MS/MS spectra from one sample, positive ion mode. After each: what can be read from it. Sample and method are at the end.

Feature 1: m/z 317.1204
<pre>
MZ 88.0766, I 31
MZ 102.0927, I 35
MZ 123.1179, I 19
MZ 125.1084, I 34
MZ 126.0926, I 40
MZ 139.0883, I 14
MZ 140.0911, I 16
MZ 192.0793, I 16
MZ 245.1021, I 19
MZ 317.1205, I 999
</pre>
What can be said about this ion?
Ion formula probably C12H22NaO8+. This scan alone may not settle the call. RT = 2.3 min

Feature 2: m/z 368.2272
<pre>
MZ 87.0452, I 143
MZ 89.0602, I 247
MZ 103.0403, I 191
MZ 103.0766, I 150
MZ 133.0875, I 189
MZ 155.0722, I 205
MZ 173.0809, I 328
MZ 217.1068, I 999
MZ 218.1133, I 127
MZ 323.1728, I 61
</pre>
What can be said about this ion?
By mass alone: 89.0602 C4H9O2+, 87.0452 C4H7O2+. Possible markers: 89.0602 (polyethylene glycol unit). No confident formula. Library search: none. RT = 2.3 min

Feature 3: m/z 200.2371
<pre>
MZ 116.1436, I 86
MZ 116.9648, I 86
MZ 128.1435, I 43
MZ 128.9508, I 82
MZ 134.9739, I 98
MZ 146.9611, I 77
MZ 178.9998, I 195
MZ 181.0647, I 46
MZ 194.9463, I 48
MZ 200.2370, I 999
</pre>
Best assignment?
Ion formula probably C13H30N+. RT = 2.3 min

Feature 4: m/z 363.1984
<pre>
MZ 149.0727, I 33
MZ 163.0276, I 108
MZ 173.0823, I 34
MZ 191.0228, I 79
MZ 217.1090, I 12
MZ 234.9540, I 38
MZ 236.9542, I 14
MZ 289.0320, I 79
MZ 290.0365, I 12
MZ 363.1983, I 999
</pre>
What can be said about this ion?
Composition C15H32NaO8+; not identified further. This ion alone may not settle the call. RT = 2.4 min

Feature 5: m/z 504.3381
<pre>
MZ 87.0451, I 56, label C4H7O2+
MZ 89.0602, I 999, label C4H9O2+
MZ 90.0641, I 46
MZ 133.0876, I 840
MZ 177.1142, I 229, label C8H17O4+
MZ 221.1416, I 48
MZ 289.0401, I 40
MZ 459.2888, I 180
MZ 460.2891, I 70
MZ 504.3363, I 91, label C22H50NO11+ precursor
</pre>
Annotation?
Tentatively CCOCCOCCOCCOCCOCCOCCOCCOCCOCCOCCO (C22H46O11, [M+NH4]+). RT = 2.4 min.
Candidates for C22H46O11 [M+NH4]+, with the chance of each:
  CCOCCOCCOCCOCCOCCOCCOCCOCCOCCOCCO, p=63%
  OCCOCCOCCOCCOCCCCOCCOCCOCCOCCOCCO, p=3%
  not listed, p=34%

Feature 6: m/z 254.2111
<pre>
MZ 83.0860, I 132, label C6H11+
MZ 90.0554, I 540, label C3H8NO2+
MZ 91.0587, I 17
MZ 149.0708, I 25
MZ 152.1432, I 38
MZ 172.1330, I 999, label C9H18NO2+ loss of C6H10
MZ 173.1366, I 113
MZ 194.1900, I 12
MZ 195.1980, I 61
MZ 254.2112, I 420, label C15H28NO2+ precursor
</pre>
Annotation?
Ion formula probably C15H28NO2+. RT = 2.4 min

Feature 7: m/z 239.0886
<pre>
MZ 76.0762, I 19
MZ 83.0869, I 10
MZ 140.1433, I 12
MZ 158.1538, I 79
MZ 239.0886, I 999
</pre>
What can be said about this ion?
Composition C10H16NaO5+; not identified further. This ion alone may not settle the call. RT = 2.4 min

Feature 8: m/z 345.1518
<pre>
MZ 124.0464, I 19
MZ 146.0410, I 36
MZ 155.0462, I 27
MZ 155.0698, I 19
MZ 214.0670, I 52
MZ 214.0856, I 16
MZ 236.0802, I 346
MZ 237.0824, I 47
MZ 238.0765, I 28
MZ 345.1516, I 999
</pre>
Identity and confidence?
Ion formula probably C14H26NaO8+. This scan alone may not settle the call. RT = 2.4 min

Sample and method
Sample origin: Homo sapiens
MS platform: Q Exactive
Study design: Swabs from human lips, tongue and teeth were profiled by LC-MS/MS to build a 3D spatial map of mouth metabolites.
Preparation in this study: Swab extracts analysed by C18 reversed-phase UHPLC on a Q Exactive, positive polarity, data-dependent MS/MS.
Material: mouth swab
Method: C18 RP-UHPLC, Q Exactive, positive mode
Data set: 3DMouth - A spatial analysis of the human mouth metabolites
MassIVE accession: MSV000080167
